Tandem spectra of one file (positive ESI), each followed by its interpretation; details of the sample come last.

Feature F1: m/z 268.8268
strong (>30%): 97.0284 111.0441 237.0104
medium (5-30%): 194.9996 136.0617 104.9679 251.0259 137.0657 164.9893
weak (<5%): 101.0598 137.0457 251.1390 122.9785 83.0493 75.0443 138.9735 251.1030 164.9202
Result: Unassigned. Eluted at 0.7 min.

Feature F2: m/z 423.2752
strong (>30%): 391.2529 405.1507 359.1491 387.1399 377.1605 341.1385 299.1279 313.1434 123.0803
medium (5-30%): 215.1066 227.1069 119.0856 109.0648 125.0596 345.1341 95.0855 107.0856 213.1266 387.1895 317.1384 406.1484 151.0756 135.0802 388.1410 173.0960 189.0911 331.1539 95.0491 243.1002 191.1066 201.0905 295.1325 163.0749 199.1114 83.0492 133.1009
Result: Fragments with one fitting formula: 151.0756 C9H11O2+, 133.1009 C10H13+, 125.0596 C7H9O2+, 119.0856 C9H11+, 109.0648 C7H9O+, 107.0856 C8H11+, 95.0855 C7H11+, 95.0491 C6H7O+, 83.0492 C5H7O+. Eluted at 5.3 min.

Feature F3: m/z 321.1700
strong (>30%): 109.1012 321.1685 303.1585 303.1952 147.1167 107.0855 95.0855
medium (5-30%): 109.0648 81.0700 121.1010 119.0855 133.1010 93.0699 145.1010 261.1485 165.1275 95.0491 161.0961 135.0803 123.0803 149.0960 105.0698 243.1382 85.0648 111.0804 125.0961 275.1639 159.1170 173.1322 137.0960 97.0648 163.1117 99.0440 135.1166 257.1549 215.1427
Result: C18H25O5+; most likely C18H24O5 as [M+H]+. No structure assigned. Confidence 0.88. Eluted at 8.0 min.
Assigned peaks: m/z 321.1685 C18H25O5+ precursor | m/z 303.1585 C18H23O4+ (H2O lost) | m/z 275.1639 C17H23O3+ (CH2O2 lost) | m/z 261.1485 C16H21O3+ (C2H4O2 lost) | m/z 243.1382 C16H19O2+ (C2H6O3 lost) | m/z 215.1427 C15H19O+ (C3H6O4 lost) | m/z 173.1322 C13H17+ (C5H8O5 lost) | m/z 165.1275 C11H17O+ (C7H8O4 lost) | m/z 163.1117 C11H15O+ (C7H10O4 lost) | m/z 161.0961 C11H13O+ (C7H12O4 lost) | m/z 159.1170 C12H15+ (C6H10O5 lost) | m/z 149.0960 C10H13O+ (C8H12O4 lost) | m/z 147.1167 C11H15+ (C7H10O5 lost) | m/z 145.1010 C11H13+ (C7H12O5 lost) | m/z 137.0960 C9H13O+ (C9H12O4 lost) | m/z 135.1166 C10H15+ (C8H10O5 lost) | m/z 133.1010 C10H13+ (C8H12O5 lost) | m/z 125.0961 C8H13O+ (C10H12O4 lost) | m/z 119.0855 C9H11+ | m/z 111.0804 C7H11O+ | m/z 109.1012 C8H13+ | m/z 109.0648 C7H9O+ | m/z 107.0855 C8H11+ | m/z 105.0698 C8H9+ | m/z 99.0440 C5H7O2+ | m/z 97.0648 C6H9O+ | m/z 95.0855 C7H11+ | m/z 95.0491 C6H7O+ | m/z 93.0699 C7H9+ | m/z 85.0648 C5H9O+ | m/z 81.0700 C6H9+

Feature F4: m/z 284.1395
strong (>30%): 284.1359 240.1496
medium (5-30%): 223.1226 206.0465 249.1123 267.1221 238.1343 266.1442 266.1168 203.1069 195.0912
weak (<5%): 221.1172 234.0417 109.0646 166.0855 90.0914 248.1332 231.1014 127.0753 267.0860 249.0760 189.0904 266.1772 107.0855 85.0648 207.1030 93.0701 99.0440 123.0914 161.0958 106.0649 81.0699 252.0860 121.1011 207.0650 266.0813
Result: Neutral losses: CO2 to 240.1496, CH2O2 to 238.1343. Fragments with one fitting formula: 127.0753 C7H11O2+, 109.0646 C7H9O+, 107.0855 C8H11+, 106.0649 C7H8N+, 99.0440 C5H7O2+, 93.0701 C7H9+, 90.0914 C4H12NO+, 85.0648 C5H9O+, 81.0699 C6H9+. Eluted at 4.4 min.

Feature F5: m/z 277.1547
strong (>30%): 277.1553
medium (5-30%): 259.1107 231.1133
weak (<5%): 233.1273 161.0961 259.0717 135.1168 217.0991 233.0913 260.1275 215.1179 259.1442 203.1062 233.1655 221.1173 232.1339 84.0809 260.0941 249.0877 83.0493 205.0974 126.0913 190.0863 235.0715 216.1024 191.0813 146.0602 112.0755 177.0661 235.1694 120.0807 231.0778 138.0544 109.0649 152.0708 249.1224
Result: The ion is C15H21N2O3+. This ion alone may not settle the call. Eluted at 2.0 min.

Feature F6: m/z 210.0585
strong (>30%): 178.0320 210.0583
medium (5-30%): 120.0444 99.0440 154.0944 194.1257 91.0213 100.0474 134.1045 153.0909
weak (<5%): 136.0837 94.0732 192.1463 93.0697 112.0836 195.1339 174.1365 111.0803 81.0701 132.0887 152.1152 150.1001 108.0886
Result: Formula candidates: C10H12NO2S+ (49% of fragment height). The first would be C10H11NO2S as [M+H]+. If C10H12NO2S+: main product ions: 178.0320 C9H8NOS+, 120.0444 C7H6NO+, 99.0440 C5H7O2+, 91.0213 C3H7OS+. Neutral losses: CH4O to 178.0320. Eluted at 9.2 min.

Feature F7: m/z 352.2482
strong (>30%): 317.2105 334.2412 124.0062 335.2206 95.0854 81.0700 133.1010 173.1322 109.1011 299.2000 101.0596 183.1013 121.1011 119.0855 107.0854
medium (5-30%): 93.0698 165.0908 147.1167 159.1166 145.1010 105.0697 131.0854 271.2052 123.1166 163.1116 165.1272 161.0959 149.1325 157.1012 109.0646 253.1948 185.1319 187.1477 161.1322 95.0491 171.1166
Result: C20H34NO4+; most likely C20H30O4 as [M+NH4]+. No structure assigned. A better scan would help confirm this. Confidence 0.92. Eluted at 9.7 min.
Assigned peaks: m/z 335.2206 C20H31O4+ (NH3 lost) | m/z 317.2105 C20H29O3+ (H2O + NH3 lost) | m/z 299.2000 C20H27O2+ (2 H2O + NH3 lost) | m/z 271.2052 C19H27O+ (CH7NO3 lost) | m/z 253.1948 C19H25+ (CH9NO4 lost) | m/z 187.1477 C14H19+ (C6H15NO4 lost) | m/z 185.1319 C14H17+ (C6H17NO4 lost) | m/z 183.1013 C10H15O3+ (C10H19NO lost) | m/z 173.1322 C13H17+ (C7H17NO4 lost) | m/z 171.1166 C13H15+ (C7H19NO4 lost) | m/z 165.1272 C11H17O+ (C9H17NO3 lost) | m/z 165.0908 C10H13O2+ (C10H21NO2 lost) | m/z 163.1116 C11H15O+ (C9H19NO3 lost) | m/z 161.1322 C12H17+ (C8H17NO4 lost) | m/z 161.0959 C11H13O+ (C9H21NO3 lost) | m/z 159.1166 C12H15+ (C8H19NO4 lost) | m/z 157.1012 C12H13+ (C8H21NO4 lost) | m/z 149.1325 C11H17+ | m/z 147.1167 C11H15+ | m/z 145.1010 C11H13+ | m/z 133.1010 C10H13+ | m/z 131.0854 C10H11+ | m/z 123.1166 C9H15+ | m/z 119.0855 C9H11+ | m/z 109.1011 C8H13+ | m/z 109.0646 C7H9O+ | m/z 107.0854 C8H11+ | m/z 105.0697 C8H9+ | m/z 101.0596 C5H9O2+ | m/z 95.0854 C7H11+ | m/z 95.0491 C6H7O+ | m/z 93.0698 C7H9+ | m/z 81.0700 C6H9+

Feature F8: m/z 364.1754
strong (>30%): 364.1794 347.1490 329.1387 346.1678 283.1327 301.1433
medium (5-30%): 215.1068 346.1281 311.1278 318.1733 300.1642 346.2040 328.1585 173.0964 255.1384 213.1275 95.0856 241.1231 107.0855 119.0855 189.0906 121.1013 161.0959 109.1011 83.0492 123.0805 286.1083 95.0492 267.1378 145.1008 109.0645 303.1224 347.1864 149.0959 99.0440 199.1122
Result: Neutral losses: NH3 to 347.1490, H2O + NH3 to 329.1387, C8H13NO5 to 161.0959. Fragments with one fitting formula: 149.0959 C10H13O+, 145.1008 C11H13+, 119.0855 C9H11+, 109.1011 C8H13+, 109.0645 C7H9O+, 107.0855 C8H11+, 99.0440 C5H7O2+, 95.0856 C7H11+, 95.0492 C6H7O+, 83.0492 C5H7O+. Eluted at 5.6 min.

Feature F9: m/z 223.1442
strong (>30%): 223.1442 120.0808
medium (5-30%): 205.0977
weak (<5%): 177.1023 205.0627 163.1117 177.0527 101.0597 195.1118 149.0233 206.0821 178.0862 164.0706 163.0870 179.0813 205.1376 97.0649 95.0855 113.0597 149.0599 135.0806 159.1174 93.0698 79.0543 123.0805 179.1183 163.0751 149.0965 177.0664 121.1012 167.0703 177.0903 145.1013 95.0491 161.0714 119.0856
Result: Tentative composition C12H19N2O2+. Confidence 0.79. Eluted at 2.2 min.
Assigned peaks: m/z 223.1442 C12H19N2O2+ precursor | m/z 195.1118 C10H15N2O2+ (C2H4 lost) | m/z 178.0862 C10H12NO2+ (C2H7N lost) | m/z 177.1023 C10H13N2O+ (C2H6O lost) | m/z 164.0706 C9H10NO2+ (C3H9N lost) | m/z 163.1117 C11H15O+ (CH4N2O lost) | m/z 120.0808 C8H10N+ (C4H9NO2 lost) | m/z 101.0597 C5H9O2+ (C7H10N2 lost)

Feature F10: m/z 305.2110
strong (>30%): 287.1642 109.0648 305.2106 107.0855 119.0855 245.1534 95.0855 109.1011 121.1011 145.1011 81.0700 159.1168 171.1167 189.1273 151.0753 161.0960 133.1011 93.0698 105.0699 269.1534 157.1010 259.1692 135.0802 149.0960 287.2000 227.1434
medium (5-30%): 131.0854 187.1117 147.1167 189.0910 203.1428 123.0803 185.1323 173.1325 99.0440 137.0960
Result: The ion is C19H29O3+. Confidence 1.00. Eluted at 8.9 min.
Assigned peaks: m/z 305.2106 C19H29O3+ precursor | m/z 287.2000 C19H27O2+ (H2O lost) | m/z 259.1692 C17H23O2+ (C2H6O lost) | m/z 245.1534 C16H21O2+ (C3H8O lost) | m/z 227.1434 C16H19O+ (C3H10O2 lost) | m/z 203.1428 C14H19O+ (C5H10O2 lost) | m/z 189.1273 C13H17O+ (C6H12O2 lost) | m/z 189.0910 C12H13O2+ (C7H16O lost) | m/z 187.1117 C13H15O+ (C6H14O2 lost) | m/z 185.1323 C14H17+ (C5H12O3 lost) | m/z 173.1325 C13H17+ (C6H12O3 lost) | m/z 171.1167 C13H15+ (C6H14O3 lost) | m/z 161.0960 C11H13O+ (C8H16O2 lost) | m/z 159.1168 C12H15+ (C7H14O3 lost) | m/z 157.1010 C12H13+ (C7H16O3 lost) | m/z 151.0753 C9H11O2+ (C10H18O lost) | m/z 149.0960 C10H13O+ (C9H16O2 lost) | m/z 147.1167 C11H15+ (C8H14O3 lost) | m/z 145.1011 C11H13+ (C8H16O3 lost) | m/z 137.0960 C9H13O+ (C10H16O2 lost) | m/z 133.1011 C10H13+ (C9H16O3 lost) | m/z 131.0854 C10H11+ (C9H18O3 lost) | m/z 119.0855 C9H11+ (C10H18O3 lost) | m/z 109.1011 C8H13+ (C11H16O3 lost) | m/z 109.0648 C7H9O+ (C12H20O2 lost) | m/z 107.0855 C8H11+ (C11H18O3 lost) | m/z 105.0699 C8H9+ | m/z 99.0440 C5H7O2+ | m/z 95.0855 C7H11+ | m/z 93.0698 C7H9+ | m/z 81.0700 C6H9+

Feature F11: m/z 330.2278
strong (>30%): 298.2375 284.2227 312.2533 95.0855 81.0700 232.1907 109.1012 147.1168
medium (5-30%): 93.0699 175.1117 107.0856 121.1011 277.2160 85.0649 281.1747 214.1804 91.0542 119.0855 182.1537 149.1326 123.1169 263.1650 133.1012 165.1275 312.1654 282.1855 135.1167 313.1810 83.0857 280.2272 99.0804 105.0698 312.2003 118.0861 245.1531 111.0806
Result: Tentative composition C17H32NO5+. Confidence 0.84. Eluted at 9.3 min.
Assigned peaks: m/z 284.2227 C16H30NO3+ (CH2O2 lost) | m/z 281.1747 C16H25O4+ (CH7NO lost) | m/z 263.1650 C16H23O3+ (CH9NO2 lost) | m/z 245.1531 C16H21O2+ (CH11NO3 lost) | m/z 232.1907 C12H26NO3+ (C5H6O2 lost) | m/z 214.1804 C12H24NO2+ (C5H8O3 lost) | m/z 182.1537 C11H20NO+ (C6H12O4 lost) | m/z 175.1117 C12H15O+ (C5H17NO4 lost) | m/z 165.1275 C11H17O+ (C6H15NO4 lost) | m/z 149.1326 C11H17+ (C6H15NO5 lost) | m/z 147.1168 C11H15+ (C6H17NO5 lost) | m/z 135.1167 C10H15+ (C7H17NO5 lost) | m/z 133.1012 C10H13+ (C7H19NO5 lost) | m/z 123.1169 C9H15+ | m/z 119.0855 C9H11+ | m/z 118.0861 C5H12NO2+ | m/z 111.0806 C7H11O+ | m/z 109.1012 C8H13+ | m/z 107.0856 C8H11+ | m/z 105.0698 C8H9+ | m/z 99.0804 C6H11O+ | m/z 95.0855 C7H11+ | m/z 93.0699 C7H9+ | m/z 91.0542 C7H7+ | m/z 85.0649 C5H9O+ | m/z 83.0857 C6H11+ | m/z 81.0700 C6H9+

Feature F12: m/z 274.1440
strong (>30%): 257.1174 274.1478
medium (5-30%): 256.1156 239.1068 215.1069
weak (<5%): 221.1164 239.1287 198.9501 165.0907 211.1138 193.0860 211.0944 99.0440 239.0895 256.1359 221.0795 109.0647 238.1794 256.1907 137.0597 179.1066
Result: Formula candidates: C16H20NO3+ (55% of fragment height). The first would be C16H19NO3 as [M+H]+. If C16H20NO3+: fragments: 257.1174 C16H17O3+, 239.1068 C16H15O2+, 221.1164 C13H17O3+, 215.1069 C14H15O2+. Neutral losses: NH3 to 257.1174. Eluted at 3.8 min.

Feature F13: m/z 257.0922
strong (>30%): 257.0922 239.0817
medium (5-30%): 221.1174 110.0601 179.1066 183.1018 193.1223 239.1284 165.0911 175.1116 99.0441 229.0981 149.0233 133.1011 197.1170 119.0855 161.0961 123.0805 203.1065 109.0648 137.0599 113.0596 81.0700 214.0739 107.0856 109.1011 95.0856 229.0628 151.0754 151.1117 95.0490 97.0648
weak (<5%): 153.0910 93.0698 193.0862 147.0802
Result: C14H13N2O3+; most likely C14H12N2O3 as [M+H]+. No structure assigned. Eluted at 5.1 min.

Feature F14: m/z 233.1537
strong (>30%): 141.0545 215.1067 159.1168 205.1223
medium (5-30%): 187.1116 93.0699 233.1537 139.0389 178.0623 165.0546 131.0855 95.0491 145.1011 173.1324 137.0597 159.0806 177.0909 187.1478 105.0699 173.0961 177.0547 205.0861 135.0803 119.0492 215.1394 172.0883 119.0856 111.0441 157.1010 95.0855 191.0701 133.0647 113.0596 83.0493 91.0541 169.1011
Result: The ion is C15H21O2+. Confidence 1.00. Eluted at 9.1 min.
Assigned peaks: m/z 233.1537 C15H21O2+ precursor | m/z 205.1223 C13H17O2+ (C2H4 lost) | m/z 187.1478 C14H19+ (CH2O2 lost) | m/z 187.1116 C13H15O+ (C2H6O lost) | m/z 177.0909 C11H13O2+ (C4H8 lost) | m/z 173.1324 C13H17+ (C2H4O2 lost) | m/z 173.0961 C12H13O+ (C3H8O lost) | m/z 169.1011 C13H13+ (C2H8O2 lost) | m/z 159.1168 C12H15+ (C3H6O2 lost) | m/z 159.0806 C11H11O+ (C4H10O lost) | m/z 157.1010 C12H13+ (C3H8O2 lost) | m/z 145.1011 C11H13+ (C4H8O2 lost) | m/z 137.0597 C8H9O2+ (C7H12 lost) | m/z 133.0647 C9H9O+ (C6H12O lost) | m/z 131.0855 C10H11+ (C5H10O2 lost) | m/z 119.0856 C9H11+ (C6H10O2 lost) | m/z 119.0492 C8H7O+ (C7H14O lost) | m/z 113.0596 C6H9O2+ (C9H12 lost) | m/z 111.0441 C6H7O2+ (C9H14 lost) | m/z 105.0699 C8H9+ (C7H12O2 lost) | m/z 95.0855 C7H11+ (C8H10O2 lost) | m/z 95.0491 C6H7O+ (C9H14O lost) | m/z 93.0699 C7H9+ (C8H12O2 lost) | m/z 91.0541 C7H7+ (C8H14O2 lost) | m/z 83.0493 C5H7O+ (C10H14O lost)

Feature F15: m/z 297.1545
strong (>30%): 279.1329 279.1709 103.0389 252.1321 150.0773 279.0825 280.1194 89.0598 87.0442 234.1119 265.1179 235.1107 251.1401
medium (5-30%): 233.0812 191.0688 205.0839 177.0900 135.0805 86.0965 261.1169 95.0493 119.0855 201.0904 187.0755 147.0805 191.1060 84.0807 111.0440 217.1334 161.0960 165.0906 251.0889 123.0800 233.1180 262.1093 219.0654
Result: Neutral losses: CH3NO to 252.1321. Fragments with one fitting formula: 150.0773 C6H8N5+, 103.0389 C4H7O3+, 95.0493 C6H7O+, 89.0598 C4H9O2+, 87.0442 C4H7O2+, 86.0965 C5H12N+, 84.0807 C5H10N+. Eluted at 3.0 min.

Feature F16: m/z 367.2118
strong (>30%): 99.0440 367.2074 109.0648 123.0803 165.0909 93.0699 95.0491 149.0960 335.1060 107.0855 119.0855 133.1010
medium (5-30%): 125.0596 137.0960 349.1637 109.1011 121.1011 196.0427 145.1011 95.0855 135.0804 303.1593 81.0700 331.1535 349.2014 331.1906 105.0698 97.0648 159.1168 350.1672 289.1438 147.1167 125.0961 111.0804 175.1117 83.0493
Result: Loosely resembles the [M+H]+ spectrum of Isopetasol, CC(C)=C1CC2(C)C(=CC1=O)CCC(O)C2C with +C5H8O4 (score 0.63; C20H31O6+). Formula candidates: C20H31O6+ (86% of fragment height). If C20H31O6+: assigned ions: 349.2014 C20H29O5+, 331.1906 C20H27O4+, 303.1593 C18H23O4+, 289.1438 C17H21O4+, 175.1117 C12H15O+, 165.0909 C10H13O2+, 159.1168 C12H15+, 149.0960 C10H13O+, 147.1167 C11H15+, 145.1011 C11H13+, 137.0960 C9H13O+, 133.1010 C10H13+, 125.0961 C8H13O+, 125.0596 C7H9O2+, 119.0855 C9H11+, 111.0804 C7H11O+, 109.1011 C8H13+, 109.0648 C7H9O+, 107.0855 C8H11+, 105.0698 C8H9+, 99.0440 C5H7O2+, 97.0648 C6H9O+, 95.0855 C7H11+, 95.0491 C6H7O+, 93.0699 C7H9+, 83.0493 C5H7O+, 81.0700 C6H9+. Neutral losses: H2O to 349.2014, 2 H2O to 331.1906. Eluted at 6.4 min.

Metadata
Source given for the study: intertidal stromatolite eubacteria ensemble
MS platform: Q Exactive
Preparation in this study: Water filtered, solid-phase extracted (PPL), eluted with methanol; reverse-phase C18 LC-MS on Q Exactive, positive electrospray.
Study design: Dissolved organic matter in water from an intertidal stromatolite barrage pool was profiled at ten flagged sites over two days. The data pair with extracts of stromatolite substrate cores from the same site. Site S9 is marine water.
Site: S6
Material: pool water (dissolved organic matter)
Setting: stromatolite barrage pool
Extract: methanol (100%)
Method: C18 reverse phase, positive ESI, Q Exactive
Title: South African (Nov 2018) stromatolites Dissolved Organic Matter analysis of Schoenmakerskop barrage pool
